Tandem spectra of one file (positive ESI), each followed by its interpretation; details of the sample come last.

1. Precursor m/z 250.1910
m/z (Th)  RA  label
120.0815  1000  C8H10N+
112.0760  667  C6H10NO+
94.0656  542  C6H8N+
70.0657  369  C4H8N+
250.1922  123  C14H24N3O+ precursor
169.1346  89  C9H17N2O+
121.0858  56
152.0717  53
110.0964  49  C7H12N+
194.0788  39
96.0449  36
-> Likely formula C14H23N3O ([M+H]+, ion C14H24N3O+). Retention 134 s.

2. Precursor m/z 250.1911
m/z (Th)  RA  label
120.0809  1000  C8H10N+
112.0760  602  C6H10NO+
94.0656  548  C6H8N+
70.0654  388  C4H8N+
169.1341  112  C9H17N2O+
250.1922  93  C14H24N3O+ precursor
121.0826  41
113.0787  39
95.0688  31
96.0445  31
-> Likely formula C14H23N3O ([M+H]+, ion C14H24N3O+). Retention 134 s.

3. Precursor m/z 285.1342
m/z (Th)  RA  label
285.1350  1000  C15H17N4O2+ precursor
110.0718  700  C5H8N3+
120.0818  214  C8H10N+
257.1394  187
83.0609  178  C4H7N2+
82.0528  171
212.1182  135  C13H14N3+
93.0455  130  C5H5N2+
81.0454  86  C4H5N2+
166.0624  78  C7H8N3O2+
268.1079  49  C15H14N3O2+
91.0554  41  C7H7+
103.0543  40  C8H7+
258.1418  30
-> Likely CYCLO(-HIS-PHE), O=C1NC(Cc2cnc[nH]2)C(=O)NC1Cc1ccccc1 or a close isomer (C15H16N4O2, [M+H]+). Likely class: Carboxylic acids and derivatives. Retention 135 s.
Structure candidates, most likely first: CYCLO(-HIS-PHE), O=C1NC(Cc2cnc[nH]2)C(=O)NC1Cc1ccccc1 as [M+H]+, p=70% | Phe-his, NC(Cc1ccccc1)C(=O)NC(Cc1cnc[nH]1)C(=O)O as [M+H-H2O]+, p=9% | other, p=21%

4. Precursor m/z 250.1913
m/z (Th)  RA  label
120.0812  1000  C8H10N+
112.0759  487  C6H10NO+
94.0659  451  C6H8N+
70.0658  382  C4H8N+
169.1340  75  C9H17N2O+
121.0839  63
250.1944  50  C14H24N3O+ precursor
96.0440  48  C5H6NO+
113.0795  36
-> Likely formula C14H23N3O ([M+H]+, ion C14H24N3O+). Retention 135 s.

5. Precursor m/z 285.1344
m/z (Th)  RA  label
285.1341  1000  C15H17N4O2+ precursor
110.0714  797  C5H8N3+
120.0815  251  C8H10N+
82.0526  199
166.0614  178  C7H8N3O2+
257.1403  138  C14H17N4O+
212.1197  131  C13H14N3+
83.0611  124  C4H7N2+
81.0453  108  C4H5N2+
93.0451  92  C5H5N2+
103.0551  45  C8H7+
268.1114  31
111.0767  25
121.0834  25
-> Likely CYCLO(-HIS-PHE), O=C1NC(Cc2cnc[nH]2)C(=O)NC1Cc1ccccc1 or a close isomer (C15H16N4O2, [M+H]+). Likely class: Carboxylic acids and derivatives. Retention 136 s.
Structure candidates, most likely first: CYCLO(-HIS-PHE), O=C1NC(Cc2cnc[nH]2)C(=O)NC1Cc1ccccc1 as [M+H]+, p=71% | Phe-his, NC(Cc1ccccc1)C(=O)NC(Cc1cnc[nH]1)C(=O)O as [M+H-H2O]+, p=9% | other, p=20%

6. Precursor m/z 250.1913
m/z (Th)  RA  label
120.0809  1000  C8H10N+
112.0758  629  C6H10NO+
94.0650  474  C6H8N+
70.0656  308  C4H8N+
250.1926  121  C14H24N3O+ precursor
169.1346  94  C9H17N2O+
121.0842  72
114.0923  41  C6H12NO+
113.0775  39
95.0695  34
-> Likely formula C14H23N3O ([M+H]+, ion C14H24N3O+). Retention 137 s.

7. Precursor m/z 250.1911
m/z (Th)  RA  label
120.0809  1000  C8H10N+
112.0759  592  C6H10NO+
94.0655  439  C6H8N+
70.0657  296  C4H8N+
250.1899  116  C14H24N3O+ precursor
169.1338  94  C9H17N2O+
121.0841  52
96.0449  49  C5H6NO+
113.0793  35
-> Likely formula C14H23N3O ([M+H]+, ion C14H24N3O+). Retention 138 s.

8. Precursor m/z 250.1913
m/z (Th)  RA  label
120.0811  1000  C8H10N+
112.0761  617  C6H10NO+
94.0654  570  C6H8N+
70.0653  391  C4H8N+
250.1936  95  C14H24N3O+ precursor
169.1337  71  C9H17N2O+
121.0847  65
95.0684  42
96.0468  42
110.0991  36
113.0808  36
170.1383  31
-> Likely formula C14H23N3O ([M+H]+, ion C14H24N3O+). Retention 139 s.

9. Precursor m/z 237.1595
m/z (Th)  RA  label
120.0446  1000  C7H6NO+
100.1124  764  C6H14N+
164.0709  275  C9H10NO2+
161.0718  190
92.0495  177  C6H6N+
158.0610  40
93.0519  39
-> Likely Procaine, CCN(CC)CCOC(=O)c1ccc(N)cc1 (C13H20N2O2, [M+H]+). Retention 143 s.
Structure candidates for C13H20N2O2 [M+H]+, most likely first: Procaine, CCN(CC)CCOC(=O)c1ccc(N)cc1, p=88% | Metabutethamine, CC(C)CNCCOC(=O)c1cccc(N)c1, p=4% | other, p=8%

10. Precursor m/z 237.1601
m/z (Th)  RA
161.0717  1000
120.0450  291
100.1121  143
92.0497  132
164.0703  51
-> The ion is C13H21N2O2+. Much of the strong signal is not assigned to this ion. Retention 145 s.

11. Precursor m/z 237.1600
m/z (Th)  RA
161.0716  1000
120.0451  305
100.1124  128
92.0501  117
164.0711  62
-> The ion is C13H21N2O2+. Much of the strong signal is not assigned to this ion. Retention 146 s.

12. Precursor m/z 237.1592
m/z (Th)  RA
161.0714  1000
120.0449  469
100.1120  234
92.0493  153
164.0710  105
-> The ion is C13H21N2O2+. Much of the strong signal is not assigned to this ion. Retention 146 s.

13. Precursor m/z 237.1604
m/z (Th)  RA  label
161.0718  1000
120.0453  607  C7H6NO+
100.1124  440  C6H14N+
164.0717  209  C9H10NO2+
92.0500  199  C6H6N+
160.0795  41
144.0481  40
110.0607  31
-> The ion is C13H21N2O2+. Retention 147 s.

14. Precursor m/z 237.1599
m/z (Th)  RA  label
161.0715  1000
120.0448  796  C7H6NO+
100.1124  713  C6H14N+
164.0718  315  C9H10NO2+
92.0499  262  C6H6N+
121.0505  59
158.0607  57
130.0653  44  C9H8N+
237.1597  40  C13H21N2O2+ precursor
110.0599  38
-> The ion is C13H21N2O2+. Retention 148 s.

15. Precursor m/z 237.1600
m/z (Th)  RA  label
120.0447  1000  C7H6NO+
100.1123  668  C6H14N+
164.0712  252  C9H10NO2+
92.0498  166  C6H6N+
161.0730  145
158.0619  91
110.0593  52
160.0731  40
130.0681  35
-> Likely Procaine, CCN(CC)CCOC(=O)c1ccc(N)cc1 (C13H20N2O2, [M+H]+). Retention 150 s.
Structure candidates for C13H20N2O2 [M+H]+, most likely first: Procaine, CCN(CC)CCOC(=O)c1ccc(N)cc1, p=87% | Metabutethamine, CC(C)CNCCOC(=O)c1cccc(N)c1, p=4% | other, p=9%

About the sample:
Organism or sample type: Streptomyces sp. BRA-346
Acquired on: ESI-qQTOF Impact II
Study design: Streptomyces sp. BRA-346 was cultured in A1 medium with or without chemical elicitors to induce epoxyketone peptide production. Crude ethyl acetate extracts and 50% methanol C8 fractions were compared by UPLC-MS/MS and molecular networking.
Sample metadata: dose: 100 ug/ml; treatment: ampicillin; medium: A1 medium
Project: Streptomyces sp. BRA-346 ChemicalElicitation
